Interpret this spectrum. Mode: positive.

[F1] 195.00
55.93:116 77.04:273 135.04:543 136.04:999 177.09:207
Reads as inorganic or metal-containing ion. This scan alone may not settle the call. Retention 0.9 min.

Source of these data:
MS platform: ABI Sciex 5600 TripleTOF
Run type: standard
Run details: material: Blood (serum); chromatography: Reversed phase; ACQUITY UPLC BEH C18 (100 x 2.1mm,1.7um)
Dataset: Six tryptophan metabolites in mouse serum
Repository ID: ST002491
